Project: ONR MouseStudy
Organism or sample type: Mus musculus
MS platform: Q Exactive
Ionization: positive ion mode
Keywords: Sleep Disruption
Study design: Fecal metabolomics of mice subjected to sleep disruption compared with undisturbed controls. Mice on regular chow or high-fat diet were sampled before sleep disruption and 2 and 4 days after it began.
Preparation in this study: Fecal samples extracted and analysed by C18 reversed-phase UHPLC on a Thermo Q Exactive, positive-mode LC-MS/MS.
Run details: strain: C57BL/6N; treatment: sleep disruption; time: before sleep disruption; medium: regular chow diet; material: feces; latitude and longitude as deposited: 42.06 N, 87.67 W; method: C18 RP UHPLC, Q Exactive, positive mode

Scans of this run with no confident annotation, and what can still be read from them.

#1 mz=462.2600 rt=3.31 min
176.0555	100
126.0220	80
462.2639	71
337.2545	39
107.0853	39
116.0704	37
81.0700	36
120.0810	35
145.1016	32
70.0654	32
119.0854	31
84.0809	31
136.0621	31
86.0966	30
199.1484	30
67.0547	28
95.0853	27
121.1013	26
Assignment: Fragments with one fitting formula: 145.1016 C11H13+, 120.0810 C8H10N+, 119.0854 C9H11+, 116.0704 C5H10NO2+, 107.0853 C8H11+, 95.0853 C7H11+, 86.0966 C5H12N+, 84.0809 C5H10N+, 81.0700 C6H9+, 70.0654 C4H8N+, 67.0547 C5H7+.

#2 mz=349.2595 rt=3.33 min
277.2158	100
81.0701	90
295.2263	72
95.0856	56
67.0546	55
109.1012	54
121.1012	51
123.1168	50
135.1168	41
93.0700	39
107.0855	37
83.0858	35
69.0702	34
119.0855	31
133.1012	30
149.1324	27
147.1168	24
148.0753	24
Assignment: Candidate ion formulas, none certain: C19H33N4O2+ 0.14. Fragments with one fitting formula: 149.1324 C11H17+, 147.1168 C11H15+, 135.1168 C10H15+, 133.1012 C10H13+, 123.1168 C9H15+, 119.0855 C9H11+, 109.1012 C8H13+, 107.0855 C8H11+, 95.0856 C7H11+, 93.0700 C7H9+, 83.0858 C6H11+, 81.0701 C6H9+, 69.0702 C5H9+, 67.0546 C5H7+.

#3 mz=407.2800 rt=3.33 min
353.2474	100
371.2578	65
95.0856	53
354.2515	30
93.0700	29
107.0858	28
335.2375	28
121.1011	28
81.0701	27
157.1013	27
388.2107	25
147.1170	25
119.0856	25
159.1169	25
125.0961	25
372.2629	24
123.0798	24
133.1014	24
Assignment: Losses from the precursor: 2 H2O to 371.2578, 3 H2O to 353.2474. Fragments with one fitting formula: 159.1169 C12H15+, 157.1013 C12H13+, 147.1170 C11H15+, 133.1014 C10H13+, 119.0856 C9H11+, 107.0858 C8H11+, 95.0856 C7H11+, 93.0700 C7H9+, 81.0701 C6H9+.

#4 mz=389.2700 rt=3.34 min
353.2477	100	C24H33O2+ (loss of 2 H2O)
104.0707	91
371.2588	62	C24H35O3+ (loss of H2O)
95.0856	34	C7H11+
354.2517	31
335.2365	25	C24H31O+ (loss of 3 H2O)
86.0601	24
372.2632	22
81.0701	21	C6H9+
159.1169	19	C12H15+
93.0699	19	C7H9+
204.1599	18
145.1010	17	C11H13+
107.0856	17	C8H11+
197.1329	16	C15H17+
109.1010	15	C8H13+
157.1009	15	C12H13+
211.1486	15	C16H19+
Assignment: Ion formula probably C24H37O4+. Likely class: Steroids and steroid derivatives. Confidence 0.76.

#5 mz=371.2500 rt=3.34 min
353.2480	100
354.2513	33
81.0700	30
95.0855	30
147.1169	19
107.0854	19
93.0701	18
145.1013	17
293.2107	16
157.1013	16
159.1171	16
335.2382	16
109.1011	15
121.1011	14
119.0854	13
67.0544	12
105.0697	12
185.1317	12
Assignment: Fragments with one fitting formula: 159.1171 C12H15+, 157.1013 C12H13+, 147.1169 C11H15+, 145.1013 C11H13+, 119.0854 C9H11+, 109.1011 C8H13+, 107.0854 C8H11+, 105.0697 C8H9+, 95.0855 C7H11+, 93.0701 C7H9+, 81.0700 C6H9+, 67.0544 C5H7+.

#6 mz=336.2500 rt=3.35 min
336.2528	100	precursor
85.0285	23	C4H5O2+
147.1167	6	C11H15+
274.2161	4	C18H28NO+ (loss of C2H6O2)
292.2266	3	C18H30NO2+ (loss of C2H4O)
277.1425	3
105.0701	3	C8H9+
119.0854	2	C9H11+
81.0701	2	C6H9+
60.0814	2	C3H10N+
93.0699	2	C7H9+
107.0855	2	C8H11+
121.1011	2
109.1012	2	C8H13+
157.0496	2
83.0856	1	C6H11+
95.0854	1	C7H11+
79.0543	1	C6H7+
Assignment: Ion formula probably C20H34NO3+. Confidence 0.76.

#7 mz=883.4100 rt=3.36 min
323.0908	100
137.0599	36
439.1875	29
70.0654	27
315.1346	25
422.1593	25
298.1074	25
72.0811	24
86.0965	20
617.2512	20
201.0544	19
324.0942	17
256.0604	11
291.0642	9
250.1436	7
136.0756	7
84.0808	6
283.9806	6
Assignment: Fragments with one fitting formula: 86.0965 C5H12N+, 84.0808 C5H10N+, 72.0811 C4H10N+, 70.0654 C4H8N+.

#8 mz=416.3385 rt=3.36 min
416.3373	100	precursor
102.0914	27	C5H12NO+
60.0812	5	C3H10N+
104.0706	5	C4H10NO2+
86.0601	5	C4H8NO+
104.1070	5	C5H14NO+
81.0701	4	C6H9+
71.0859	4	C5H11+
99.0805	4	C6H11O+
125.0962	4	C8H13O+
97.1012	3	C7H13+
83.0857	3	C6H11+
87.0443	2	C4H7O2+
151.0755	2	C9H11O2+
67.0545	2	C5H7+
107.0855	2	C8H11+
55.0548	2	C4H7+
95.0856	2	C7H11+
Assignment: Ion formula probably C23H46NO5+. This scan alone may not settle the call. Confidence 0.77.

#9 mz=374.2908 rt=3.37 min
88.0758	100	C4H10NO+
188.1645	33	C10H22NO2+
374.2905	16	precursor
95.0856	7	C7H11+
70.0655	7	C4H8N+
81.0701	7	C6H9+
107.0854	6	C8H11+
93.0699	6	C7H9+
109.1011	6	C8H13+
321.1694	5
62.0605	5	C2H8NO+
137.0597	5	C8H9O2+
235.1328	5
67.0546	5	C5H7+
338.2311	5
356.2386	4
260.1855	4	C13H26NO4+
296.2213	4	C17H30NO3+ (loss of C3H10O2)
Assignment: Ion formula probably C20H40NO5+. This scan alone may not settle the call. Confidence 0.73.

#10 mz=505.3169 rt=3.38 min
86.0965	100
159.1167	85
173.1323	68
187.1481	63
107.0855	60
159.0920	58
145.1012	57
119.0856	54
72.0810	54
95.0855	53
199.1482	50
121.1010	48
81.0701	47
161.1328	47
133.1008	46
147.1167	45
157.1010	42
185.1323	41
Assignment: Candidate ion formulas, none certain: C30H41N4O3+ 0.23. Fragments with one fitting formula: 173.1323 C13H17+, 161.1328 C12H17+, 159.1167 C12H15+, 157.1010 C12H13+, 147.1167 C11H15+, 145.1012 C11H13+, 133.1008 C10H13+, 119.0856 C9H11+, 107.0855 C8H11+, 95.0855 C7H11+, 86.0965 C5H12N+, 81.0701 C6H9+, 72.0810 C4H10N+.

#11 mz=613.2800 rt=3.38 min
462.2672	100	C22H40NO9+
337.2522	44
126.0219	36	C2H8NO3S+
463.2702	32
480.2776	29	C22H42NO10+
319.2416	18
498.2886	18	C23H48NO6S2+
227.1431	17	C16H19O+
209.1327	14
338.2559	12
481.2807	12
208.0636	11	C7H14NO4S+
159.1167	9	C12H15+
213.1641	7	C16H21+
516.2985	7	C26H46NO7S+ (loss of H3NO3S)
199.1479	6	C15H19+
499.2952	6	C23H47O9S+
227.1787	5	C17H23+
Assignment: Tentatively 3-Sulfocholyltaurine, CC(CCC(=O)NCCS(=O)(=O)O)C1CCC2C3C(O)CC4CC(OS(=O)(=O)O)CCC4(C)C3CC(O)C12C or a related isomer (C26H45NO10S2, [M+NH4]+). Likely class: Steroids and steroid derivatives. Confidence 0.52.
Possible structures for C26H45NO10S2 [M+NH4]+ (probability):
  3-Sulfocholyltaurine, CC(CCC(=O)NCCS(=O)(=O)O)C1CCC2C3C(O)CC4CC(OS(=O)(=O)O)CCC4(C)C3CC(O)C12C 28%
  CC(CCC(=O)NCCS(=O)(=O)O)C1CCC2C3C(OS(=O)(=O)O)CC4CC(O)CCC4(C)C3CC(O)C12C 14%
  CC(CCC(=O)NCCS(=O)(=O)O)C1CCC2C3C(O)CC4CC(O)CCC4(C)C3CC(OS(=O)(=O)O)C12C (in silico) 3%
  not listed 55%

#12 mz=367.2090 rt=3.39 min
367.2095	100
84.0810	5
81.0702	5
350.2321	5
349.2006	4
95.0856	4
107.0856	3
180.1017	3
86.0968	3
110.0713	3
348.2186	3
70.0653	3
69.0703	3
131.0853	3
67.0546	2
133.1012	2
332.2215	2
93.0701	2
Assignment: Losses from the precursor: H2O to 349.2006. Fragments with one fitting formula: 133.1012 C10H13+, 131.0853 C10H11+, 107.0856 C8H11+, 95.0856 C7H11+, 93.0701 C7H9+, 86.0968 C5H12N+, 84.0810 C5H10N+, 81.0702 C6H9+, 70.0653 C4H8N+, 69.0703 C5H9+, 67.0546 C5H7+.

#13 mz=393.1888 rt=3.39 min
173.1173	100	C9H17O3+
139.1118	84	C9H15O+
109.1013	47	C8H13+
155.1067	34	C9H15O2+
293.2109	29
211.1330	26	C12H19O3+
67.0546	23	C5H7+
227.1280	14	C12H19O4+
95.0855	13	C7H11+
193.1222	12	C12H17O2+
81.0701	12	C6H9+
174.1206	12
277.2157	12
99.0804	12	C6H11O+
119.0856	11	C9H11+
93.0699	11	C7H9+
275.1997	11
125.0960	11	C8H13O+
Assignment: Ion formula probably C19H30NaO7+. This ion alone may not settle the call. Confidence 0.73.

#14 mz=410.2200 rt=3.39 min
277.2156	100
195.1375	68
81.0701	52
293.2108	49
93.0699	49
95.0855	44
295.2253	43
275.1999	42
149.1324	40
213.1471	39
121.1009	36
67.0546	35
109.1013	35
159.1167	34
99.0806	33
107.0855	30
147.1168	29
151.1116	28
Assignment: Fragments with one fitting formula: 159.1167 C12H15+, 149.1324 C11H17+, 147.1168 C11H15+, 109.1013 C8H13+, 107.0855 C8H11+, 95.0855 C7H11+, 93.0699 C7H9+, 81.0701 C6H9+, 67.0546 C5H7+.

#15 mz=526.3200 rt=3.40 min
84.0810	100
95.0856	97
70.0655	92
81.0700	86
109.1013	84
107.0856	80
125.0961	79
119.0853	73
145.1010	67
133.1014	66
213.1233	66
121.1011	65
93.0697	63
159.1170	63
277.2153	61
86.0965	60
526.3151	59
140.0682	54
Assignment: Fragments with one fitting formula: 159.1170 C12H15+, 145.1010 C11H13+, 133.1014 C10H13+, 119.0853 C9H11+, 109.1013 C8H13+, 107.0856 C8H11+, 95.0856 C7H11+, 93.0697 C7H9+, 86.0965 C5H12N+, 84.0810 C5H10N+, 81.0700 C6H9+, 70.0655 C4H8N+.

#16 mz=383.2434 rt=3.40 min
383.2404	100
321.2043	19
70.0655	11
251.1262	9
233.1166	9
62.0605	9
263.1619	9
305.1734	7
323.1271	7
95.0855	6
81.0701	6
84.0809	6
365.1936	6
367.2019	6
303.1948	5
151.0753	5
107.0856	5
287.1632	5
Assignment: Fragments with one fitting formula: 107.0856 C8H11+, 95.0855 C7H11+, 84.0809 C5H10N+, 81.0701 C6H9+, 70.0655 C4H8N+, 62.0605 C2H8NO+.

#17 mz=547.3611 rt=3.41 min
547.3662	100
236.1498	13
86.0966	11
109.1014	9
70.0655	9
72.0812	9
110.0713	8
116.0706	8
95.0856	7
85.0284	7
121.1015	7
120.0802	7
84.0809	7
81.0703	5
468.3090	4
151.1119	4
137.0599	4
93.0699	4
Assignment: Fragments with one fitting formula: 120.0802 C8H10N+, 116.0706 C5H10NO2+, 109.1014 C8H13+, 95.0856 C7H11+, 93.0699 C7H9+, 86.0966 C5H12N+, 85.0284 C4H5O2+, 84.0809 C5H10N+, 81.0703 C6H9+, 72.0812 C4H10N+, 70.0655 C4H8N+.

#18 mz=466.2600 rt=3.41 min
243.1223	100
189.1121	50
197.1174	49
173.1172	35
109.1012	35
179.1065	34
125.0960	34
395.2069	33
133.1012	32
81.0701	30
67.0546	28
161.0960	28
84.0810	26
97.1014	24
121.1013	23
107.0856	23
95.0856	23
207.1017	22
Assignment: Candidate ion formulas, none certain: C25H40NO5S+ 0.38; C28H36NO5+ 0.16. Fragments with one fitting formula: 133.1012 C10H13+, 109.1012 C8H13+, 107.0856 C8H11+, 97.1014 C7H13+, 95.0856 C7H11+, 84.0810 C5H10N+, 81.0701 C6H9+, 67.0546 C5H7+.

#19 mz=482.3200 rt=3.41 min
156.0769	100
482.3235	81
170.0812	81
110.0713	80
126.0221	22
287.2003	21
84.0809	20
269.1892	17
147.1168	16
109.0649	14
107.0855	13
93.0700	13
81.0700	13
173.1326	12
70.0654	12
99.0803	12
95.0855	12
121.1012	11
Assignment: Candidate ion formulas, none certain: C25H44N3O6+ 0.29. Fragments with one fitting formula: 173.1326 C13H17+, 147.1168 C11H15+, 107.0855 C8H11+, 95.0855 C7H11+, 93.0700 C7H9+, 84.0809 C5H10N+, 81.0700 C6H9+, 70.0654 C4H8N+.

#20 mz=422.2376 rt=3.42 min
175.0968	100	C8H15O4+
189.1122	87	C9H17O4+
185.1172	84	C10H17O3+
83.0857	73	C6H11+
125.0961	70	C8H13O+
387.2024	65	C19H31O8+ (loss of H2O + NH3)
213.1116	56	C11H17O4+
111.0806	51	C7H11O+
81.0701	47	C6H9+
171.1018	47	C9H15O3+
95.0856	46	C7H11+
107.0854	45	C8H11+
341.1972	43	C18H29O6+ (loss of CH7NO3)
121.1011	37
97.1012	35	C7H13+
153.0913	34	C9H13O2+
167.1063	33	C10H15O2+
109.1013	32	C8H13+
Assignment: Ion formula probably C19H36NO9+. Confidence 0.76.

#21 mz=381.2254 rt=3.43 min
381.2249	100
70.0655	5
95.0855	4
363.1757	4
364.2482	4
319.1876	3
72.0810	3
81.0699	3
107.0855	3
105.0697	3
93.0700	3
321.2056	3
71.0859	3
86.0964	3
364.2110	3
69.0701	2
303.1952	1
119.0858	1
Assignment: Losses from the precursor: C2H4O2 to 321.2056. Fragments with one fitting formula: 119.0858 C9H11+, 107.0855 C8H11+, 105.0697 C8H9+, 95.0855 C7H11+, 93.0700 C7H9+, 86.0964 C5H12N+, 81.0699 C6H9+, 72.0810 C4H10N+, 71.0859 C5H11+, 70.0655 C4H8N+, 69.0701 C5H9+.

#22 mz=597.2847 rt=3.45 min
464.2827	100	C22H42NO9+
126.0219	45	C2H8NO3S+
465.2863	34
122.0713	25
208.0639	18	C7H14NO4S+
339.2685	14	C24H35O+
201.1636	14	C15H21+
215.1796	10	C16H23+
462.2679	10
149.1322	8	C11H17+
161.1326	8	C12H17+
321.2583	8
175.1482	8	C13H19+
337.2510	7
482.2931	7
133.1012	6	C10H13+
147.1167	6	C11H15+
189.1639	5	C14H21+
Assignment: Likely Taurochenodeoxycholic acid 3-sulfate, CC(CCC(=O)NCCS(=O)(=O)O)C1CCC2C3C(O)CC4CC(OS(=O)(=O)O)CCC4(C)C3CCC12C or a close isomer (C26H45NO9S2, [M+NH4]+). Likely class: Steroids and steroid derivatives. This scan alone may not settle the call. Confidence 0.83.
Possible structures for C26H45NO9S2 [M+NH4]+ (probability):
  Taurochenodeoxycholic acid 3-sulfate, CC(CCC(=O)NCCS(=O)(=O)O)C1CCC2C3C(O)CC4CC(OS(=O)(=O)O)CCC4(C)C3CCC12C 35%
  Taurochenodeoxycholic acid 7-sulfate, CC(CCC(=O)NCCS(=O)(=O)O)C1CCC2C3C(OS(=O)(=O)O)CC4CC(O)CCC4(C)C3CCC12C 11%
  taurodeoxycholic acid 3-sulfate, CC(CCC(=O)NCCS(=O)(=O)O)C1CCC2C3CCC4CC(OS(=O)(=O)O)CCC4(C)C3CC(O)C12C 8%
  not listed 46%

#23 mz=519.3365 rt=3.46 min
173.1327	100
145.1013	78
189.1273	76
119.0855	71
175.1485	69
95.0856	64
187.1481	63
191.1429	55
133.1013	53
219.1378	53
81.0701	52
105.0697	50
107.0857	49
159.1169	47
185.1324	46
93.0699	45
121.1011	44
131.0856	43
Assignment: Fragments with one fitting formula: 173.1327 C13H17+, 159.1169 C12H15+, 145.1013 C11H13+, 133.1013 C10H13+, 131.0856 C10H11+, 119.0855 C9H11+, 107.0857 C8H11+, 105.0697 C8H9+, 95.0856 C7H11+, 93.0699 C7H9+, 81.0701 C6H9+.

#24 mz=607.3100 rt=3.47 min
180.1019	100	C10H14NO2+
303.1696	42	C17H23N2O3+
181.1056	10
124.0757	10	C7H10NO+
304.1718	8
301.1537	3
182.0815	3
410.1324	3
315.1341	3
84.0806	2
72.0812	2
86.0965	2
70.0654	2
482.2243	2
91.9263	1
81.0702	1
107.0855	1
109.1014	1
Assignment: Ion formula probably C33H43N4O7+. Likely class: Tetrapyrroles and derivatives. Confidence 0.89.

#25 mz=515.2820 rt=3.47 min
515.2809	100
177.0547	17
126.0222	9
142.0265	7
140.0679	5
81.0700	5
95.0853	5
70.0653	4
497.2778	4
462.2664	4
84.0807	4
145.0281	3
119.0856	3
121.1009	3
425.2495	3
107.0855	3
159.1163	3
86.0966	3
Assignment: Fragments with one fitting formula: 159.1163 C12H15+, 119.0856 C9H11+, 107.0855 C8H11+, 95.0853 C7H11+, 86.0966 C5H12N+, 84.0807 C5H10N+, 81.0700 C6H9+, 70.0653 C4H8N+.
